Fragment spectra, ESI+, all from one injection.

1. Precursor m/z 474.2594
strong (>30%): 222.1119 [C12H16NO3+] 310.2117 [C16H28N3O3+] 474.2589 [C25H36N3O6+ precursor]
medium (5-30%): 72.0813 [C4H10N+] 112.0757 [C6H10NO+] 146.1649 [C7H20N3+] 236.1278 [C13H18NO3+] 292.2014 [C16H26N3O2+] 293.1851 [C16H25N2O3+] 456.2482 [C25H34N3O5+]
Interpretation: Tentatively NCCCN(CCCCNC(=O)CCc1ccc(O)c(O)c1)C(=O)CCc1ccc(O)c(O)c1 or a related isomer (C25H35N3O6, [M+H]+). Class: Phenols. RT = 118 s.
Possible structures for C25H35N3O6 [M+H]+ (probability): NCCCN(CCCCNC(=O)CCc1ccc(O)c(O)c1)C(=O)CCc1ccc(O)c(O)c1 (0.20); Di-dihydrocaffeoyl spermidine, O=C(CCc1ccc(O)c(O)c1)NCCCCNCCCNC(=O)CCc1ccc(O)c(O)c1 (0.17); NCCCNCCCCN(C(=O)CCc1ccc(O)c(O)c1)C(=O)CCc1ccc(O)c(O)c1 (0.10); NCCCCN(CCCNC(=O)CCc1ccc(O)c(O)c1)C(=O)CCc1ccc(O)c(O)c1 (0.10); other (0.43)

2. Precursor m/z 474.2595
strong (>30%): 222.1120 [C12H16NO3+] 310.2117 [C16H28N3O3+] 474.2589 [C25H36N3O6+ precursor]
medium (5-30%): 72.0813 [C4H10N+] 112.0757 [C6H10NO+] 146.1648 [C7H20N3+] 236.1277 [C13H18NO3+] 292.2018 [C16H26N3O2+] 293.1853 [C16H25N2O3+] 456.2480 [C25H34N3O5+]
Interpretation: Tentatively NCCCN(CCCCNC(=O)CCc1ccc(O)c(O)c1)C(=O)CCc1ccc(O)c(O)c1 or a related isomer (C25H35N3O6, [M+H]+). Class: Phenols. RT = 119 s.
Possible structures for C25H35N3O6 [M+H]+ (probability): NCCCN(CCCCNC(=O)CCc1ccc(O)c(O)c1)C(=O)CCc1ccc(O)c(O)c1 (0.20); Di-dihydrocaffeoyl spermidine, O=C(CCc1ccc(O)c(O)c1)NCCCCNCCCNC(=O)CCc1ccc(O)c(O)c1 (0.17); NCCCNCCCCN(C(=O)CCc1ccc(O)c(O)c1)C(=O)CCc1ccc(O)c(O)c1 (0.10); NCCCCN(CCCNC(=O)CCc1ccc(O)c(O)c1)C(=O)CCc1ccc(O)c(O)c1 (0.10); other (0.43)

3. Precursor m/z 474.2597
strong (>30%): 222.1119 [C12H16NO3+] 310.2118 [C16H28N3O3+] 474.2589 [C25H36N3O6+ precursor]
medium (5-30%): 72.0813 [C4H10N+] 112.0756 [C6H10NO+] 146.1650 [C7H20N3+] 292.2012 [C16H26N3O2+] 293.1853 [C16H25N2O3+] 456.2480 [C25H34N3O5+]
weak (<5%): 236.1275 [C13H18NO3+]
Interpretation: Tentatively NCCCN(CCCCNC(=O)CCc1ccc(O)c(O)c1)C(=O)CCc1ccc(O)c(O)c1 or a related isomer (C25H35N3O6, [M+H]+). Class: Phenols. RT = 119 s.
Possible structures for C25H35N3O6 [M+H]+ (probability): NCCCN(CCCCNC(=O)CCc1ccc(O)c(O)c1)C(=O)CCc1ccc(O)c(O)c1 (0.20); Di-dihydrocaffeoyl spermidine, O=C(CCc1ccc(O)c(O)c1)NCCCCNCCCNC(=O)CCc1ccc(O)c(O)c1 (0.17); NCCCNCCCCN(C(=O)CCc1ccc(O)c(O)c1)C(=O)CCc1ccc(O)c(O)c1 (0.10); NCCCCN(CCCNC(=O)CCc1ccc(O)c(O)c1)C(=O)CCc1ccc(O)c(O)c1 (0.10); other (0.43)

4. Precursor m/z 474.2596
strong (>30%): 222.1120 [C12H16NO3+] 310.2117 [C16H28N3O3+] 474.2589 [C25H36N3O6+ precursor]
medium (5-30%): 72.0813 [C4H10N+] 112.0758 [C6H10NO+] 146.1649 [C7H20N3+] 236.1278 [C13H18NO3+] 292.2014 [C16H26N3O2+] 293.1853 [C16H25N2O3+] 456.2484 [C25H34N3O5+]
Interpretation: Tentatively NCCCN(CCCCNC(=O)CCc1ccc(O)c(O)c1)C(=O)CCc1ccc(O)c(O)c1 or a related isomer (C25H35N3O6, [M+H]+). Class: Phenols. RT = 120 s.
Possible structures for C25H35N3O6 [M+H]+ (probability): NCCCN(CCCCNC(=O)CCc1ccc(O)c(O)c1)C(=O)CCc1ccc(O)c(O)c1 (0.20); Di-dihydrocaffeoyl spermidine, O=C(CCc1ccc(O)c(O)c1)NCCCCNCCCNC(=O)CCc1ccc(O)c(O)c1 (0.17); NCCCNCCCCN(C(=O)CCc1ccc(O)c(O)c1)C(=O)CCc1ccc(O)c(O)c1 (0.10); NCCCCN(CCCNC(=O)CCc1ccc(O)c(O)c1)C(=O)CCc1ccc(O)c(O)c1 (0.10); other (0.43)

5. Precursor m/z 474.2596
strong (>30%): 222.1120 [C12H16NO3+] 310.2117 [C16H28N3O3+] 474.2589 [C25H36N3O6+ precursor]
medium (5-30%): 72.0813 [C4H10N+] 112.0756 [C6H10NO+] 146.1648 [C7H20N3+] 236.1270 [C13H18NO3+] 292.2018 [C16H26N3O2+] 293.1853 [C16H25N2O3+] 456.2485 [C25H34N3O5+]
Interpretation: Tentatively NCCCN(CCCCNC(=O)CCc1ccc(O)c(O)c1)C(=O)CCc1ccc(O)c(O)c1 or a related isomer (C25H35N3O6, [M+H]+). RT = 121 s.
Possible structures for C25H35N3O6 [M+H]+ (probability): NCCCN(CCCCNC(=O)CCc1ccc(O)c(O)c1)C(=O)CCc1ccc(O)c(O)c1 (0.20); Di-dihydrocaffeoyl spermidine, O=C(CCc1ccc(O)c(O)c1)NCCCCNCCCNC(=O)CCc1ccc(O)c(O)c1 (0.17); NCCCNCCCCN(C(=O)CCc1ccc(O)c(O)c1)C(=O)CCc1ccc(O)c(O)c1 (0.10); NCCCCN(CCCNC(=O)CCc1ccc(O)c(O)c1)C(=O)CCc1ccc(O)c(O)c1 (0.10); other (0.43)

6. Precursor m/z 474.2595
strong (>30%): 222.1120 [C12H16NO3+] 310.2117 [C16H28N3O3+] 474.2591 [C25H36N3O6+ precursor]
medium (5-30%): 72.0813 [C4H10N+] 112.0758 [C6H10NO+] 146.1649 [C7H20N3+] 236.1276 [C13H18NO3+] 292.2009 [C16H26N3O2+] 293.1851 [C16H25N2O3+] 456.2481 [C25H34N3O5+]
Interpretation: Tentatively NCCCN(CCCCNC(=O)CCc1ccc(O)c(O)c1)C(=O)CCc1ccc(O)c(O)c1 or a related isomer (C25H35N3O6, [M+H]+). RT = 121 s.
Possible structures for C25H35N3O6 [M+H]+ (probability): NCCCN(CCCCNC(=O)CCc1ccc(O)c(O)c1)C(=O)CCc1ccc(O)c(O)c1 (0.20); Di-dihydrocaffeoyl spermidine, O=C(CCc1ccc(O)c(O)c1)NCCCCNCCCNC(=O)CCc1ccc(O)c(O)c1 (0.17); NCCCNCCCCN(C(=O)CCc1ccc(O)c(O)c1)C(=O)CCc1ccc(O)c(O)c1 (0.10); NCCCCN(CCCNC(=O)CCc1ccc(O)c(O)c1)C(=O)CCc1ccc(O)c(O)c1 (0.10); other (0.43)

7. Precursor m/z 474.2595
strong (>30%): 222.1120 [C12H16NO3+] 310.2117 [C16H28N3O3+] 474.2590 [C25H36N3O6+ precursor]
medium (5-30%): 72.0813 [C4H10N+] 112.0757 [C6H10NO+] 146.1648 [C7H20N3+] 236.1278 [C13H18NO3+] 293.1852 [C16H25N2O3+] 456.2481 [C25H34N3O5+]
weak (<5%): 292.2012 [C16H26N3O2+]
Interpretation: Tentatively NCCCN(CCCCNC(=O)CCc1ccc(O)c(O)c1)C(=O)CCc1ccc(O)c(O)c1 or a related isomer (C25H35N3O6, [M+H]+). RT = 122 s.
Possible structures for C25H35N3O6 [M+H]+ (probability): NCCCN(CCCCNC(=O)CCc1ccc(O)c(O)c1)C(=O)CCc1ccc(O)c(O)c1 (0.20); Di-dihydrocaffeoyl spermidine, O=C(CCc1ccc(O)c(O)c1)NCCCCNCCCNC(=O)CCc1ccc(O)c(O)c1 (0.17); NCCCNCCCCN(C(=O)CCc1ccc(O)c(O)c1)C(=O)CCc1ccc(O)c(O)c1 (0.10); NCCCCN(CCCNC(=O)CCc1ccc(O)c(O)c1)C(=O)CCc1ccc(O)c(O)c1 (0.10); other (0.43)

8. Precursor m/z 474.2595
strong (>30%): 222.1119 [C12H16NO3+] 310.2117 [C16H28N3O3+] 474.2589 [C25H36N3O6+ precursor]
medium (5-30%): 72.0813 [C4H10N+] 112.0758 [C6H10NO+] 146.1649 [C7H20N3+] 236.1276 [C13H18NO3+] 292.2010 [C16H26N3O2+] 293.1852 [C16H25N2O3+] 456.2481 [C25H34N3O5+]
Interpretation: Tentatively NCCCN(CCCCNC(=O)CCc1ccc(O)c(O)c1)C(=O)CCc1ccc(O)c(O)c1 or a related isomer (C25H35N3O6, [M+H]+). Class: Phenols. RT = 123 s.
Possible structures for C25H35N3O6 [M+H]+ (probability): NCCCN(CCCCNC(=O)CCc1ccc(O)c(O)c1)C(=O)CCc1ccc(O)c(O)c1 (0.20); Di-dihydrocaffeoyl spermidine, O=C(CCc1ccc(O)c(O)c1)NCCCCNCCCNC(=O)CCc1ccc(O)c(O)c1 (0.17); NCCCNCCCCN(C(=O)CCc1ccc(O)c(O)c1)C(=O)CCc1ccc(O)c(O)c1 (0.10); NCCCCN(CCCNC(=O)CCc1ccc(O)c(O)c1)C(=O)CCc1ccc(O)c(O)c1 (0.10); other (0.43)

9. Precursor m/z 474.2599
strong (>30%): 222.1114 223.1152 224.1175 [C14H14N3+] 310.2114 [C16H28N3O3+] 311.2146 312.2180 [C17H30NO4+] 337.2628 [C23H33N2+] 458.2535
medium (5-30%): 112.0762 [C6H10NO+] 146.1647 [C7H20N3+]
Interpretation: Best ion formula, uncertain: C25H36N3O6+. A better scan would help confirm this. RT = 124 s.
Possible structures for C25H35N3O6 [M+H]+ (probability): COc1cc(CC(=O)NCCCCNCCCNC(=O)Cc2ccc(O)c(OC)c2)ccc1O (0.12); Di-dihydrocaffeoyl spermidine, O=C(CCc1ccc(O)c(O)c1)NCCCCNCCCNC(=O)CCc1ccc(O)c(O)c1 (0.10); other (0.78)

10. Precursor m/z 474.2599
strong (>30%): 222.1120 [C12H16NO3+] 310.2118 [C16H28N3O3+] 474.2590 [C25H36N3O6+ precursor]
medium (5-30%): 72.0813 [C4H10N+] 112.0758 [C6H10NO+] 146.1648 [C7H20N3+] 236.1274 [C13H18NO3+] 292.2017 [C16H26N3O2+] 293.1855 [C16H25N2O3+] 456.2483 [C25H34N3O5+]
Interpretation: Tentatively NCCCN(CCCCNC(=O)CCc1ccc(O)c(O)c1)C(=O)CCc1ccc(O)c(O)c1 or a related isomer (C25H35N3O6, [M+H]+). Class: Phenols. RT = 124 s.
Possible structures for C25H35N3O6 [M+H]+ (probability): NCCCN(CCCCNC(=O)CCc1ccc(O)c(O)c1)C(=O)CCc1ccc(O)c(O)c1 (0.20); Di-dihydrocaffeoyl spermidine, O=C(CCc1ccc(O)c(O)c1)NCCCCNCCCNC(=O)CCc1ccc(O)c(O)c1 (0.17); NCCCNCCCCN(C(=O)CCc1ccc(O)c(O)c1)C(=O)CCc1ccc(O)c(O)c1 (0.10); NCCCCN(CCCNC(=O)CCc1ccc(O)c(O)c1)C(=O)CCc1ccc(O)c(O)c1 (0.10); other (0.43)

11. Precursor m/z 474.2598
strong (>30%): 222.1120 [C12H16NO3+] 310.2118 [C16H28N3O3+] 474.2591 [C25H36N3O6+ precursor]
medium (5-30%): 72.0813 [C4H10N+] 112.0757 [C6H10NO+] 146.1649 [C7H20N3+] 236.1280 [C13H18NO3+] 292.2020 [C16H26N3O2+] 293.1852 [C16H25N2O3+] 456.2484 [C25H34N3O5+]
Interpretation: Tentatively NCCCN(CCCCNC(=O)CCc1ccc(O)c(O)c1)C(=O)CCc1ccc(O)c(O)c1 or a related isomer (C25H35N3O6, [M+H]+). Class: Phenols. RT = 125 s.
Possible structures for C25H35N3O6 [M+H]+ (probability): NCCCN(CCCCNC(=O)CCc1ccc(O)c(O)c1)C(=O)CCc1ccc(O)c(O)c1 (0.20); Di-dihydrocaffeoyl spermidine, O=C(CCc1ccc(O)c(O)c1)NCCCCNCCCNC(=O)CCc1ccc(O)c(O)c1 (0.17); NCCCNCCCCN(C(=O)CCc1ccc(O)c(O)c1)C(=O)CCc1ccc(O)c(O)c1 (0.10); NCCCCN(CCCNC(=O)CCc1ccc(O)c(O)c1)C(=O)CCc1ccc(O)c(O)c1 (0.10); other (0.43)

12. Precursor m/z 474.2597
strong (>30%): 222.1120 [C12H16NO3+] 223.1154 310.2119 [C16H28N3O3+] 311.2150 457.2519
medium (5-30%): 72.0813 [C4H10N+] 112.0759 [C6H10NO+] 146.1651 [C7H20N3+] 237.1309 294.1883
Interpretation: Best ion formula, uncertain: C25H36N3O6+. Class: Phenols. RT = 126 s.
Possible structures for C25H35N3O6 [M+H]+ (probability): NCCCCN(CCCNC(=O)CCc1ccc(O)c(O)c1)C(=O)CCc1ccc(O)c(O)c1 (0.15); Di-dihydrocaffeoyl spermidine, O=C(CCc1ccc(O)c(O)c1)NCCCCNCCCNC(=O)CCc1ccc(O)c(O)c1 (0.12); NCCCNCCCCN(C(=O)CCc1ccc(O)c(O)c1)C(=O)CCc1ccc(O)c(O)c1 (0.08); COc1cc(CC(=O)NCCCCNCCCNC(=O)Cc2ccc(O)c(OC)c2)ccc1O (0.04); NCCCN(CCCCNC(=O)CCc1ccc(O)c(O)c1)C(=O)CCc1ccc(O)c(O)c1 (0.03); other (0.58)

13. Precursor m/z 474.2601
strong (>30%): 222.1120 [C12H16NO3+] 310.2119 [C16H28N3O3+] 474.2591 [C25H36N3O6+ precursor]
medium (5-30%): 72.0814 [C4H10N+] 112.0757 [C6H10NO+] 146.1650 [C7H20N3+] 236.1277 [C13H18NO3+] 292.2013 [C16H26N3O2+] 293.1852 [C16H25N2O3+] 456.2483 [C25H34N3O5+]
Interpretation: Tentatively NCCCN(CCCCNC(=O)CCc1ccc(O)c(O)c1)C(=O)CCc1ccc(O)c(O)c1 or a related isomer (C25H35N3O6, [M+H]+). Class: Phenols. RT = 126 s.
Possible structures for C25H35N3O6 [M+H]+ (probability): NCCCN(CCCCNC(=O)CCc1ccc(O)c(O)c1)C(=O)CCc1ccc(O)c(O)c1 (0.20); Di-dihydrocaffeoyl spermidine, O=C(CCc1ccc(O)c(O)c1)NCCCCNCCCNC(=O)CCc1ccc(O)c(O)c1 (0.17); NCCCNCCCCN(C(=O)CCc1ccc(O)c(O)c1)C(=O)CCc1ccc(O)c(O)c1 (0.10); NCCCCN(CCCNC(=O)CCc1ccc(O)c(O)c1)C(=O)CCc1ccc(O)c(O)c1 (0.10); other (0.43)

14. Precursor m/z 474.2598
strong (>30%): 222.1124 [C12H16NO3+] 223.1153 224.1174 [C14H14N3+] 310.2116 [C16H28N3O3+] 311.2159 312.2169 [C17H30NO4+] 337.2554 458.2547
medium (5-30%): 337.2914 399.8586
Interpretation: Best ion formula, uncertain: C25H36N3O6+. RT = 126 s.
Possible structures for C25H35N3O6 [M+H]+ (probability): COc1cc(CC(=O)NCCCCNCCCNC(=O)Cc2ccc(O)c(OC)c2)ccc1O (0.16); Di-dihydrocaffeoyl spermidine, O=C(CCc1ccc(O)c(O)c1)NCCCCNCCCNC(=O)CCc1ccc(O)c(O)c1 (0.14); other (0.70)

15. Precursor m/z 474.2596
strong (>30%): 222.1119 [C12H16NO3+] 310.2117 [C16H28N3O3+] 474.2590 [C25H36N3O6+ precursor]
medium (5-30%): 72.0814 [C4H10N+] 112.0757 [C6H10NO+] 146.1648 [C7H20N3+] 292.2016 [C16H26N3O2+] 293.1851 [C16H25N2O3+] 456.2480 [C25H34N3O5+]
weak (<5%): 236.1280 [C13H18NO3+]
Interpretation: Tentatively NCCCN(CCCCNC(=O)CCc1ccc(O)c(O)c1)C(=O)CCc1ccc(O)c(O)c1 or a related isomer (C25H35N3O6, [M+H]+). Class: Phenols. RT = 127 s.
Possible structures for C25H35N3O6 [M+H]+ (probability): NCCCN(CCCCNC(=O)CCc1ccc(O)c(O)c1)C(=O)CCc1ccc(O)c(O)c1 (0.20); Di-dihydrocaffeoyl spermidine, O=C(CCc1ccc(O)c(O)c1)NCCCCNCCCNC(=O)CCc1ccc(O)c(O)c1 (0.17); NCCCNCCCCN(C(=O)CCc1ccc(O)c(O)c1)C(=O)CCc1ccc(O)c(O)c1 (0.10); NCCCCN(CCCNC(=O)CCc1ccc(O)c(O)c1)C(=O)CCc1ccc(O)c(O)c1 (0.10); other (0.43)

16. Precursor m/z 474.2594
strong (>30%): 222.1119 [C12H16NO3+] 310.2118 [C16H28N3O3+] 474.2589 [C25H36N3O6+ precursor]
medium (5-30%): 72.0813 [C4H10N+] 112.0755 [C6H10NO+] 146.1649 [C7H20N3+] 236.1277 [C13H18NO3+] 292.2011 [C16H26N3O2+] 293.1850 [C16H25N2O3+] 456.2482 [C25H34N3O5+]
Interpretation: Tentatively NCCCN(CCCCNC(=O)CCc1ccc(O)c(O)c1)C(=O)CCc1ccc(O)c(O)c1 or a related isomer (C25H35N3O6, [M+H]+). Class: Phenols. RT = 128 s.
Possible structures for C25H35N3O6 [M+H]+ (probability): NCCCN(CCCCNC(=O)CCc1ccc(O)c(O)c1)C(=O)CCc1ccc(O)c(O)c1 (0.20); Di-dihydrocaffeoyl spermidine, O=C(CCc1ccc(O)c(O)c1)NCCCCNCCCNC(=O)CCc1ccc(O)c(O)c1 (0.17); NCCCNCCCCN(C(=O)CCc1ccc(O)c(O)c1)C(=O)CCc1ccc(O)c(O)c1 (0.10); NCCCCN(CCCNC(=O)CCc1ccc(O)c(O)c1)C(=O)CCc1ccc(O)c(O)c1 (0.10); other (0.43)

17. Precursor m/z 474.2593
strong (>30%): 222.1118 [C12H16NO3+] 310.2119 [C16H28N3O3+] 474.2591 [C25H36N3O6+ precursor]
medium (5-30%): 72.0812 [C4H10N+] 112.0758 [C6H10NO+] 146.1649 [C7H20N3+] 236.1276 [C13H18NO3+] 292.2015 [C16H26N3O2+] 293.1846 [C16H25N2O3+] 456.2480 [C25H34N3O5+]
Interpretation: Tentatively NCCCN(CCCCNC(=O)CCc1ccc(O)c(O)c1)C(=O)CCc1ccc(O)c(O)c1 or a related isomer (C25H35N3O6, [M+H]+). RT = 128 s.
Possible structures for C25H35N3O6 [M+H]+ (probability): NCCCN(CCCCNC(=O)CCc1ccc(O)c(O)c1)C(=O)CCc1ccc(O)c(O)c1 (0.20); Di-dihydrocaffeoyl spermidine, O=C(CCc1ccc(O)c(O)c1)NCCCCNCCCNC(=O)CCc1ccc(O)c(O)c1 (0.17); NCCCNCCCCN(C(=O)CCc1ccc(O)c(O)c1)C(=O)CCc1ccc(O)c(O)c1 (0.10); NCCCCN(CCCNC(=O)CCc1ccc(O)c(O)c1)C(=O)CCc1ccc(O)c(O)c1 (0.10); other (0.43)

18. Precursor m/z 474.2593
strong (>30%): 222.1119 [C12H16NO3+] 310.2119 [C16H28N3O3+] 474.2589 [C25H36N3O6+ precursor]
medium (5-30%): 72.0812 [C4H10N+] 112.0757 [C6H10NO+] 146.1648 [C7H20N3+] 292.2008 [C16H26N3O2+] 293.1858 [C16H25N2O3+] 337.3186 456.2479 [C25H34N3O5+]
Interpretation: Tentatively NCCCN(CCCCNC(=O)CCc1ccc(O)c(O)c1)C(=O)CCc1ccc(O)c(O)c1 or a related isomer (C25H35N3O6, [M+H]+). Class: Phenols. RT = 129 s.
Possible structures for C25H35N3O6 [M+H]+ (probability): NCCCN(CCCCNC(=O)CCc1ccc(O)c(O)c1)C(=O)CCc1ccc(O)c(O)c1 (0.20); Di-dihydrocaffeoyl spermidine, O=C(CCc1ccc(O)c(O)c1)NCCCCNCCCNC(=O)CCc1ccc(O)c(O)c1 (0.17); NCCCNCCCCN(C(=O)CCc1ccc(O)c(O)c1)C(=O)CCc1ccc(O)c(O)c1 (0.10); NCCCCN(CCCNC(=O)CCc1ccc(O)c(O)c1)C(=O)CCc1ccc(O)c(O)c1 (0.10); other (0.43)

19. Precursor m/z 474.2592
strong (>30%): 222.1119 [C12H16NO3+] 310.2115 [C16H28N3O3+] 474.2591 [C25H36N3O6+ precursor]
medium (5-30%): 72.0812 [C4H10N+] 112.0756 [C6H10NO+] 146.1647 [C7H20N3+] 293.1844 337.3242 456.2504 [C25H34N3O5+]
weak (<5%): 292.2012 [C16H26N3O2+]
Interpretation: Tentatively NCCCN(CCCCNC(=O)CCc1ccc(O)c(O)c1)C(=O)CCc1ccc(O)c(O)c1 or a related isomer (C25H35N3O6, [M+H]+). RT = 129 s.
Possible structures for C25H35N3O6 [M+H]+ (probability): NCCCN(CCCCNC(=O)CCc1ccc(O)c(O)c1)C(=O)CCc1ccc(O)c(O)c1 (0.20); Di-dihydrocaffeoyl spermidine, O=C(CCc1ccc(O)c(O)c1)NCCCCNCCCNC(=O)CCc1ccc(O)c(O)c1 (0.17); NCCCNCCCCN(C(=O)CCc1ccc(O)c(O)c1)C(=O)CCc1ccc(O)c(O)c1 (0.10); NCCCCN(CCCNC(=O)CCc1ccc(O)c(O)c1)C(=O)CCc1ccc(O)c(O)c1 (0.10); other (0.43)

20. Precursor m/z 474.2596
strong (>30%): 222.1118 [C12H16NO3+] 310.2118 [C16H28N3O3+] 474.2587 [C25H36N3O6+ precursor]
medium (5-30%): 112.0759 [C6H10NO+] 146.1650 [C7H20N3+] 293.1854 [C16H25N2O3+] 337.2379 [C20H33O4+] 337.2729 456.2495 [C25H34N3O5+]
weak (<5%): 129.1381 [C7H17N2+]
Interpretation: Tentatively NCCCN(CCCCNC(=O)CCc1ccc(O)c(O)c1)C(=O)CCc1ccc(O)c(O)c1 or a related isomer (C25H35N3O6, [M+H]+). Class: Phenols. RT = 138 s.
Possible structures for C25H35N3O6 [M+H]+ (probability): NCCCN(CCCCNC(=O)CCc1ccc(O)c(O)c1)C(=O)CCc1ccc(O)c(O)c1 (0.20); Di-dihydrocaffeoyl spermidine, O=C(CCc1ccc(O)c(O)c1)NCCCCNCCCNC(=O)CCc1ccc(O)c(O)c1 (0.17); NCCCNCCCCN(C(=O)CCc1ccc(O)c(O)c1)C(=O)CCc1ccc(O)c(O)c1 (0.10); NCCCCN(CCCNC(=O)CCc1ccc(O)c(O)c1)C(=O)CCc1ccc(O)c(O)c1 (0.10); other (0.43)

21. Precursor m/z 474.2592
strong (>30%): 222.1120 [C12H16NO3+] 310.2119 [C16H28N3O3+] 474.2589 [C25H36N3O6+ precursor]
medium (5-30%): 72.0813 [C4H10N+] 112.0753 [C6H10NO+] 146.1647 [C7H20N3+] 218.1169 [C13H16NO2+] 236.1269 293.1854 [C16H25N2O3+] 456.2491 [C25H34N3O5+]
Interpretation: Tentatively NCCCN(CCCCNC(=O)CCc1ccc(O)c(O)c1)C(=O)CCc1ccc(O)c(O)c1 or a related isomer (C25H35N3O6, [M+H]+). Class: Phenols. RT = 138 s.
Possible structures for C25H35N3O6 [M+H]+ (probability): NCCCN(CCCCNC(=O)CCc1ccc(O)c(O)c1)C(=O)CCc1ccc(O)c(O)c1 (0.20); Di-dihydrocaffeoyl spermidine, O=C(CCc1ccc(O)c(O)c1)NCCCCNCCCNC(=O)CCc1ccc(O)c(O)c1 (0.17); NCCCNCCCCN(C(=O)CCc1ccc(O)c(O)c1)C(=O)CCc1ccc(O)c(O)c1 (0.10); NCCCCN(CCCNC(=O)CCc1ccc(O)c(O)c1)C(=O)CCc1ccc(O)c(O)c1 (0.10); other (0.43)

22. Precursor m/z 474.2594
strong (>30%): 222.1121 [C12H16NO3+] 310.2117 [C16H28N3O3+] 474.2591 [C25H36N3O6+ precursor]
medium (5-30%): 72.0812 [C4H10N+] 146.1650 [C7H20N3+] 236.1271 [C13H18NO3+] 292.1995 293.1852 [C16H25N2O3+] 456.2488 [C25H34N3O5+]
weak (<5%): 112.0757 [C6H10NO+]
Interpretation: Tentatively NCCCN(CCCCNC(=O)CCc1ccc(O)c(O)c1)C(=O)CCc1ccc(O)c(O)c1 or a related isomer (C25H35N3O6, [M+H]+). Class: Phenols. RT = 139 s.
Possible structures for C25H35N3O6 [M+H]+ (probability): NCCCN(CCCCNC(=O)CCc1ccc(O)c(O)c1)C(=O)CCc1ccc(O)c(O)c1 (0.20); Di-dihydrocaffeoyl spermidine, O=C(CCc1ccc(O)c(O)c1)NCCCCNCCCNC(=O)CCc1ccc(O)c(O)c1 (0.17); NCCCNCCCCN(C(=O)CCc1ccc(O)c(O)c1)C(=O)CCc1ccc(O)c(O)c1 (0.10); NCCCCN(CCCNC(=O)CCc1ccc(O)c(O)c1)C(=O)CCc1ccc(O)c(O)c1 (0.10); other (0.43)

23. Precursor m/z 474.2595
strong (>30%): 222.1120 [C12H16NO3+] 310.2118 [C16H28N3O3+] 474.2592 [C25H36N3O6+ precursor]
medium (5-30%): 72.0813 [C4H10N+] 112.0753 [C6H10NO+] 146.1653 [C7H20N3+] 292.2014 [C16H26N3O2+] 293.1844 456.2482 [C25H34N3O5+]
weak (<5%): 129.1385 [C7H17N2+]
Interpretation: Tentatively NCCCN(CCCCNC(=O)CCc1ccc(O)c(O)c1)C(=O)CCc1ccc(O)c(O)c1 or a related isomer (C25H35N3O6, [M+H]+). Class: Phenols. RT = 140 s.
Possible structures for C25H35N3O6 [M+H]+ (probability): NCCCN(CCCCNC(=O)CCc1ccc(O)c(O)c1)C(=O)CCc1ccc(O)c(O)c1 (0.20); Di-dihydrocaffeoyl spermidine, O=C(CCc1ccc(O)c(O)c1)NCCCCNCCCNC(=O)CCc1ccc(O)c(O)c1 (0.17); NCCCNCCCCN(C(=O)CCc1ccc(O)c(O)c1)C(=O)CCc1ccc(O)c(O)c1 (0.10); NCCCCN(CCCNC(=O)CCc1ccc(O)c(O)c1)C(=O)CCc1ccc(O)c(O)c1 (0.10); other (0.43)

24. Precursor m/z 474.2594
strong (>30%): 222.1120 [C12H16NO3+] 310.2118 [C16H28N3O3+] 474.2589 [C25H36N3O6+ precursor]
medium (5-30%): 72.0813 [C4H10N+] 112.0757 [C6H10NO+] 146.1651 [C7H20N3+] 236.1277 [C13H18NO3+] 292.2013 [C16H26N3O2+] 293.1842 456.2497 [C25H34N3O5+]
Interpretation: Tentatively NCCCN(CCCCNC(=O)CCc1ccc(O)c(O)c1)C(=O)CCc1ccc(O)c(O)c1 or a related isomer (C25H35N3O6, [M+H]+). Class: Phenols. RT = 140 s.
Possible structures for C25H35N3O6 [M+H]+ (probability): NCCCN(CCCCNC(=O)CCc1ccc(O)c(O)c1)C(=O)CCc1ccc(O)c(O)c1 (0.20); Di-dihydrocaffeoyl spermidine, O=C(CCc1ccc(O)c(O)c1)NCCCCNCCCNC(=O)CCc1ccc(O)c(O)c1 (0.17); NCCCNCCCCN(C(=O)CCc1ccc(O)c(O)c1)C(=O)CCc1ccc(O)c(O)c1 (0.10); NCCCCN(CCCNC(=O)CCc1ccc(O)c(O)c1)C(=O)CCc1ccc(O)c(O)c1 (0.10); other (0.43)

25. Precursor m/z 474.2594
strong (>30%): 222.1120 [C12H16NO3+] 310.2118 [C16H28N3O3+] 474.2590 [C25H36N3O6+ precursor]
medium (5-30%): 72.0813 [C4H10N+] 112.0757 [C6H10NO+] 146.1649 [C7H20N3+] 293.1861 [C16H25N2O3+] 456.2484 [C25H34N3O5+]
weak (<5%): 129.1387 [C7H17N2+] 292.2010 [C16H26N3O2+]
Interpretation: Tentatively NCCCN(CCCCNC(=O)CCc1ccc(O)c(O)c1)C(=O)CCc1ccc(O)c(O)c1 or a related isomer (C25H35N3O6, [M+H]+). Class: Phenols. RT = 141 s.
Possible structures for C25H35N3O6 [M+H]+ (probability): NCCCN(CCCCNC(=O)CCc1ccc(O)c(O)c1)C(=O)CCc1ccc(O)c(O)c1 (0.20); Di-dihydrocaffeoyl spermidine, O=C(CCc1ccc(O)c(O)c1)NCCCCNCCCNC(=O)CCc1ccc(O)c(O)c1 (0.17); NCCCNCCCCN(C(=O)CCc1ccc(O)c(O)c1)C(=O)CCc1ccc(O)c(O)c1 (0.10); NCCCCN(CCCNC(=O)CCc1ccc(O)c(O)c1)C(=O)CCc1ccc(O)c(O)c1 (0.10); other (0.43)

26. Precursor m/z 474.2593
strong (>30%): 222.1120 [C12H16NO3+] 310.2116 [C16H28N3O3+] 474.2590 [C25H36N3O6+ precursor]
medium (5-30%): 72.0811 [C4H10N+] 146.1646 [C7H20N3+] 236.1280 [C13H18NO3+] 292.2014 [C16H26N3O2+] 293.1856 [C16H25N2O3+] 337.3180 456.2489 [C25H34N3O5+]
Interpretation: Tentatively NCCCN(CCCCNC(=O)CCc1ccc(O)c(O)c1)C(=O)CCc1ccc(O)c(O)c1 or a related isomer (C25H35N3O6, [M+H]+). Class: Phenols. RT = 141 s.
Possible structures for C25H35N3O6 [M+H]+ (probability): NCCCN(CCCCNC(=O)CCc1ccc(O)c(O)c1)C(=O)CCc1ccc(O)c(O)c1 (0.20); Di-dihydrocaffeoyl spermidine, O=C(CCc1ccc(O)c(O)c1)NCCCCNCCCNC(=O)CCc1ccc(O)c(O)c1 (0.17); NCCCNCCCCN(C(=O)CCc1ccc(O)c(O)c1)C(=O)CCc1ccc(O)c(O)c1 (0.10); NCCCCN(CCCNC(=O)CCc1ccc(O)c(O)c1)C(=O)CCc1ccc(O)c(O)c1 (0.10); other (0.43)

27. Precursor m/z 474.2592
strong (>30%): 222.1119 [C12H16NO3+] 310.2118 [C16H28N3O3+] 474.2592 [C25H36N3O6+ precursor]
medium (5-30%): 72.0813 [C4H10N+] 112.0757 [C6H10NO+] 146.1649 [C7H20N3+] 236.1282 [C13H18NO3+] 293.1850 [C16H25N2O3+] 337.2728 456.2478 [C25H34N3O5+]
Interpretation: Tentatively NCCCN(CCCCNC(=O)CCc1ccc(O)c(O)c1)C(=O)CCc1ccc(O)c(O)c1 or a related isomer (C25H35N3O6, [M+H]+). Class: Phenols. RT = 142 s.
Possible structures for C25H35N3O6 [M+H]+ (probability): NCCCN(CCCCNC(=O)CCc1ccc(O)c(O)c1)C(=O)CCc1ccc(O)c(O)c1 (0.20); Di-dihydrocaffeoyl spermidine, O=C(CCc1ccc(O)c(O)c1)NCCCCNCCCNC(=O)CCc1ccc(O)c(O)c1 (0.17); NCCCNCCCCN(C(=O)CCc1ccc(O)c(O)c1)C(=O)CCc1ccc(O)c(O)c1 (0.10); NCCCCN(CCCNC(=O)CCc1ccc(O)c(O)c1)C(=O)CCc1ccc(O)c(O)c1 (0.10); other (0.43)

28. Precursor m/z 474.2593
strong (>30%): 222.1121 [C12H16NO3+] 310.2117 [C16H28N3O3+] 474.2589 [C25H36N3O6+ precursor]
medium (5-30%): 112.0756 [C6H10NO+] 146.1651 [C7H20N3+] 236.1279 [C13H18NO3+] 293.1855 [C16H25N2O3+] 337.2762 [C24H35N+•] 456.2492 [C25H34N3O5+]
weak (<5%): 72.0815 [C4H10N+]
Interpretation: Tentatively NCCCN(CCCCNC(=O)CCc1ccc(O)c(O)c1)C(=O)CCc1ccc(O)c(O)c1 or a related isomer (C25H35N3O6, [M+H]+). Class: Phenols. RT = 143 s.
Possible structures for C25H35N3O6 [M+H]+ (probability): NCCCN(CCCCNC(=O)CCc1ccc(O)c(O)c1)C(=O)CCc1ccc(O)c(O)c1 (0.20); Di-dihydrocaffeoyl spermidine, O=C(CCc1ccc(O)c(O)c1)NCCCCNCCCNC(=O)CCc1ccc(O)c(O)c1 (0.17); NCCCNCCCCN(C(=O)CCc1ccc(O)c(O)c1)C(=O)CCc1ccc(O)c(O)c1 (0.10); NCCCCN(CCCNC(=O)CCc1ccc(O)c(O)c1)C(=O)CCc1ccc(O)c(O)c1 (0.10); other (0.43)

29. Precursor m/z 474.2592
strong (>30%): 222.1121 [C12H16NO3+] 310.2116 [C16H28N3O3+] 474.2589 [C25H36N3O6+ precursor]
medium (5-30%): 72.0812 [C4H10N+] 112.0756 [C6H10NO+] 146.1652 [C7H20N3+] 236.1278 [C13H18NO3+] 292.2006 [C16H26N3O2+] 293.1852 [C16H25N2O3+] 456.2483 [C25H34N3O5+]
Interpretation: Tentatively NCCCN(CCCCNC(=O)CCc1ccc(O)c(O)c1)C(=O)CCc1ccc(O)c(O)c1 or a related isomer (C25H35N3O6, [M+H]+). Class: Phenols. RT = 143 s.
Possible structures for C25H35N3O6 [M+H]+ (probability): NCCCN(CCCCNC(=O)CCc1ccc(O)c(O)c1)C(=O)CCc1ccc(O)c(O)c1 (0.20); Di-dihydrocaffeoyl spermidine, O=C(CCc1ccc(O)c(O)c1)NCCCCNCCCNC(=O)CCc1ccc(O)c(O)c1 (0.17); NCCCNCCCCN(C(=O)CCc1ccc(O)c(O)c1)C(=O)CCc1ccc(O)c(O)c1 (0.10); NCCCCN(CCCNC(=O)CCc1ccc(O)c(O)c1)C(=O)CCc1ccc(O)c(O)c1 (0.10); other (0.43)

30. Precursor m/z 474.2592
strong (>30%): 222.1120 [C12H16NO3+] 310.2116 [C16H28N3O3+] 474.2588 [C25H36N3O6+ precursor]
medium (5-30%): 112.0759 [C6H10NO+] 146.1649 [C7H20N3+] 293.1851 [C16H25N2O3+] 456.2480 [C25H34N3O5+]
weak (<5%): 72.0812 [C4H10N+] 337.2655 337.3023
Interpretation: Tentatively NCCCN(CCCCNC(=O)CCc1ccc(O)c(O)c1)C(=O)CCc1ccc(O)c(O)c1 or a related isomer (C25H35N3O6, [M+H]+). Class: Phenols. RT = 144 s.
Possible structures for C25H35N3O6 [M+H]+ (probability): NCCCN(CCCCNC(=O)CCc1ccc(O)c(O)c1)C(=O)CCc1ccc(O)c(O)c1 (0.20); Di-dihydrocaffeoyl spermidine, O=C(CCc1ccc(O)c(O)c1)NCCCCNCCCNC(=O)CCc1ccc(O)c(O)c1 (0.17); NCCCNCCCCN(C(=O)CCc1ccc(O)c(O)c1)C(=O)CCc1ccc(O)c(O)c1 (0.10); NCCCCN(CCCNC(=O)CCc1ccc(O)c(O)c1)C(=O)CCc1ccc(O)c(O)c1 (0.10); other (0.43)

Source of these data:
Species: Ficus carica
Instrument: Orbitrap Fusion
Setting: botanical garden, adult live plants
Material: stem
Data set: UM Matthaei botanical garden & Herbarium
Tags: Plant peptides
Accession: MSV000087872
